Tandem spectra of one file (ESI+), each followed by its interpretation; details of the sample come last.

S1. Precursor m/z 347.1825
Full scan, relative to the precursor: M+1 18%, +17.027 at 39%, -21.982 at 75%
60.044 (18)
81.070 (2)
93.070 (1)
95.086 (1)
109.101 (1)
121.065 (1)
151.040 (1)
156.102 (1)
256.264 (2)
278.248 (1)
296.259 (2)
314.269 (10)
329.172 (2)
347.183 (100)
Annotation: Best ion formula, uncertain: C18H28NaO5+. Another ion of the same compound would help confirm this. Observed at 3.7 min. Collision energy 30.

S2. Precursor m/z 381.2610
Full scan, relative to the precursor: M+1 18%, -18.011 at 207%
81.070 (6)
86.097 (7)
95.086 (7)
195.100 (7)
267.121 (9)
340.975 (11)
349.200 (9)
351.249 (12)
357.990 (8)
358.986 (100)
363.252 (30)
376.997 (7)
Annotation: Low-mass fragments fit 95.086 C7H11+, 86.097 C5H12N+, 81.070 C6H9+. Observed at 3.7 min. Collision energy 30.

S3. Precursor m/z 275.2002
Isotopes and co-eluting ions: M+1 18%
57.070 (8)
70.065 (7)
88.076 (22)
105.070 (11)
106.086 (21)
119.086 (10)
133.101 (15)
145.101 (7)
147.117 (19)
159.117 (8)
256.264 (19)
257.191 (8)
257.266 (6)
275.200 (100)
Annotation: Neutral losses: H2O to 257.191. Low-mass fragments fit 159.117 C12H15+, 147.117 C11H15+, 145.101 C11H13+, 133.101 C10H13+, 119.086 C9H11+, 105.070 C8H9+, 70.065 C4H8N+, 57.070 C4H9+. Possible markers: 70.065 (proline immonium). Observed at 3.7 min. Collision energy 30.

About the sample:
Organism or sample type: Medicago sativa (alfalfa silage)
Instrument: Thermo Orbitrap Exploris 120
Treatment: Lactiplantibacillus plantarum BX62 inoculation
Method: positive mode
Material: alfalfa silage
Run details: factor: BX62 inoculation; sample source: BX62 Silage
Data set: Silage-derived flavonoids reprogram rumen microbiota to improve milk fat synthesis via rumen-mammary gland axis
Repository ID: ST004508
